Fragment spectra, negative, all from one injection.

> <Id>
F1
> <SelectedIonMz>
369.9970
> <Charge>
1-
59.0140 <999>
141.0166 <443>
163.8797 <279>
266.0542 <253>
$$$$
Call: Tentatively Batabulin, COc1ccc(NS(=O)(=O)c2c(F)c(F)c(F)c(F)c2F)cc1F or a related isomer (C13H7F6NO3S, [M-H]-). The spectrum may be mixed. Retention time: 1282 s. CE 30.
Ranked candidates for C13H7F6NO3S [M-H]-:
- Batabulin, COc1ccc(NS(=O)(=O)c2c(F)c(F)c(F)c(F)c2F)cc1F (0.32)
- other (0.68)
Peak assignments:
- 59.0140: C2H3O2-

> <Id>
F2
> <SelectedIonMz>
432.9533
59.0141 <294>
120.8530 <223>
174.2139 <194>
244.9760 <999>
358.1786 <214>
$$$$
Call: Reads as inorganic or metal-containing ion. This scan alone may not settle the call. Retention time: 1279 s. CE 30.

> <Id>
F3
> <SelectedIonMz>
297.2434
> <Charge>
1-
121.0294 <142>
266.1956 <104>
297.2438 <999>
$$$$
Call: Tentative composition C18H33O3-. This scan alone may not settle the call. The spectrum may be mixed. Retention time: 1281 s. CE 30.

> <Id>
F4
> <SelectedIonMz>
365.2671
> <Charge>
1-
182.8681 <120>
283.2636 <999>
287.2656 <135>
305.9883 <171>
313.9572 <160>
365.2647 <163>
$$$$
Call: Tentative composition C20H38NaO4-. Another ion of the same compound would help confirm this. Retention time: 1280 s. CE 30.
Peak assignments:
- 283.2636: C18H35O2-
- 365.2647: C20H38NaO4- precursor

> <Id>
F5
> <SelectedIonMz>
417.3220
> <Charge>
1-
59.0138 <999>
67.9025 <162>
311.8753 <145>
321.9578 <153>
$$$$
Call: Tentative composition C23H45O6-. The spectrum may be mixed. Retention time: 1280 s. CE 30.
Peak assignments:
- 59.0138: C2H3O2-

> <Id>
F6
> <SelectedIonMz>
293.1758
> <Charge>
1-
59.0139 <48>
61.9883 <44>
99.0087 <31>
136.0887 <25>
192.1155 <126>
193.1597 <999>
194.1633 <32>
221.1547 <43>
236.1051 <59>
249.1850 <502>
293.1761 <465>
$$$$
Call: C17H25O4-; most likely C17H26O4 as [M-H]-. No structure assigned. Retention time: 1280 s. CE 30.
Peak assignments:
- 59.0139: C2H3O2-
- 192.1155: C12H16O2-•
- 193.1597: C13H21O-
- 221.1547: C14H21O2-
- 293.1761: C17H25O4- precursor

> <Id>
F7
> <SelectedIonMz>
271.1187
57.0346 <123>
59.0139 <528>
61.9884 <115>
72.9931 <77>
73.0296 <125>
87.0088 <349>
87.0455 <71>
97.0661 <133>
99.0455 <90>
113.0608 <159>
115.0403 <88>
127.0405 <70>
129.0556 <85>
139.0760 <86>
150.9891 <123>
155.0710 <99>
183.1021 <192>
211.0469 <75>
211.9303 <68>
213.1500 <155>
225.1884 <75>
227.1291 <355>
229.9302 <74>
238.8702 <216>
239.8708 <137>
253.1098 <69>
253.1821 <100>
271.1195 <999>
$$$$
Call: Tentative composition C13H19O6-. The spectrum may be mixed. Retention time: 1281 s. CE 30.
Peak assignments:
- 57.0346: C3H5O-
- 59.0139: C2H3O2-
- 72.9931: C2HO3-
- 73.0296: C3H5O2-
- 87.0088: C3H3O3-
- 87.0455: C4H7O2-
- 97.0661: C6H9O-
- 99.0455: C5H7O2-
- 113.0608: C6H9O2-
- 115.0403: C5H7O3-
- 127.0405: C6H7O3-
- 129.0556: C6H9O3-
- 139.0760: C8H11O2-
- 155.0710: C8H11O3-
- 183.1021: C10H15O3-
- 227.1291: C12H19O4-
- 271.1195: C13H19O6- precursor

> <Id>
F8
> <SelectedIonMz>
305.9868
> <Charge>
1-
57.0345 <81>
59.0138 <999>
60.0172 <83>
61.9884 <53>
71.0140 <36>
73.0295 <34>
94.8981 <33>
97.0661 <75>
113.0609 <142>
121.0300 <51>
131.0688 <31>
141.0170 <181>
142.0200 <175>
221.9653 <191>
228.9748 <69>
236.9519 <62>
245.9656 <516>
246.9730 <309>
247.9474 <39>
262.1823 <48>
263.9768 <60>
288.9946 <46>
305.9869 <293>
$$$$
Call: Reads as inorganic or metal-containing ion. This scan alone may not settle the call. Retention time: 1283 s. CE 30.

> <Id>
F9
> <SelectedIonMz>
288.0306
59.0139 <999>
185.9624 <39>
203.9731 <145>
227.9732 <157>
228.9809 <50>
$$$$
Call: Candidate ion formulas, none certain: C7H15NO7PS- (100% of fragment height). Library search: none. The spectrum may be mixed. Retention time: 1282 s. CE 30.

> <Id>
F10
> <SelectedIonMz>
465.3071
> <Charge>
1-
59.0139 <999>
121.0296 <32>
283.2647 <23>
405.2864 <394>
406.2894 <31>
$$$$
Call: Precursor loses C2H4O2 to 405.2864. Candidate ion formulas, none certain: C23H45O9- (84% of fragment height). Under C23H45O9-: main product ions: 405.2864 C21H41O7-, 59.0139 C2H3O2-. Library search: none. Retention time: 1279 s. CE 30.

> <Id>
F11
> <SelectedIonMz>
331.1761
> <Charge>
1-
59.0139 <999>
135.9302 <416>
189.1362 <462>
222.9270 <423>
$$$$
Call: Tentative composition C16H27O7-. This scan alone may not settle the call. The spectrum may be mixed. Retention time: 1283 s. CE 30.

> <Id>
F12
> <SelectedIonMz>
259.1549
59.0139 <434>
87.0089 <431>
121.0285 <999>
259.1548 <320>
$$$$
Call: Ion formula C13H23O5-; adduct and structure open. The spectrum may be mixed. Retention time: 1279 s. CE 30.

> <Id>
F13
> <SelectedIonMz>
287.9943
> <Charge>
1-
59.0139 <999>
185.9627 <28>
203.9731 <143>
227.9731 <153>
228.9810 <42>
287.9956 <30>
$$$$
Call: Precursor loses C2H4O2 to 227.9731. Candidate ion formulas, none certain: C8H8N3O5P2- (100% of fragment height); C6H11NO8PS- (100% of fragment height). Top candidate: [M-H]- of C8H9N3O5P2. Under C8H8N3O5P2-: assigned ions: 227.9731 C6H4N3O3P2-, 203.9731 C4H4N3O3P2-, 59.0139 C2H3O2-. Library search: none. Retention time: 1279 s. CE 30.

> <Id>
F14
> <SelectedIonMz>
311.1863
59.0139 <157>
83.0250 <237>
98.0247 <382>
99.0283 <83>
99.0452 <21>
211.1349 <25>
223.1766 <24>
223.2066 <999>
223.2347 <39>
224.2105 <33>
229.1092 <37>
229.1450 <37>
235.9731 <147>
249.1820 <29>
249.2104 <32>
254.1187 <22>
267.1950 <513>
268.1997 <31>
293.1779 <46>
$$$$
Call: C17H27O5-; most likely C17H28O5 as [M-H]-. No structure assigned. The spectrum may be mixed. Retention time: 1280 s. CE 30.

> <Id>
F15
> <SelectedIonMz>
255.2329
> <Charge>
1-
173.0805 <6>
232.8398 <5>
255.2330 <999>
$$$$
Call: Tentative composition C16H31O2-. May be an in-source fragment. Retention time: 1282 s. CE 30.

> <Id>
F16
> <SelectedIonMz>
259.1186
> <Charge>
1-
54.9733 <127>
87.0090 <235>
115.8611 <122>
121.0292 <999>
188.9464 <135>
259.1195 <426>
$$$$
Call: Tentative composition C12H19O6-. Retention time: 1284 s. CE 30.
Peak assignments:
- 87.0090: C3H3O3-
- 121.0292: C7H5O2-
- 259.1195: C12H19O6- precursor

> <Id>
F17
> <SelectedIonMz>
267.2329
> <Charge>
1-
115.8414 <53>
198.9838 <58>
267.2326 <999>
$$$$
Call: Tentative composition C17H31O2-. May be an in-source fragment. Retention time: 1280 s. CE 30.

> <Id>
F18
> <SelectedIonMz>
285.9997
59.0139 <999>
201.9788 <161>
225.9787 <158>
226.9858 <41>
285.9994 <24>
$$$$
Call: Precursor loses C2H4O2 to 225.9787. Candidate ion formulas, none certain: C7H10Cl2N3O5- (91% of fragment height); C6H10ClN3O6P- (91% of fragment height); C5H10N3O7P2- (91% of fragment height). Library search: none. Retention time: 1284 s. CE 30.

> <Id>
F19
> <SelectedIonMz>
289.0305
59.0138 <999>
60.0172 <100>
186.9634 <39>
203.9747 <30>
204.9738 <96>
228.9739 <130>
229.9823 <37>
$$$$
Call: No confident formula. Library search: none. The spectrum may be mixed. Retention time: 1283 s. CE 30.

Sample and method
Acquired on: Thermo Orbitrap ID-X Tribrid
Method: negative mode lipidomics, C18
Run type: pooled QC
Run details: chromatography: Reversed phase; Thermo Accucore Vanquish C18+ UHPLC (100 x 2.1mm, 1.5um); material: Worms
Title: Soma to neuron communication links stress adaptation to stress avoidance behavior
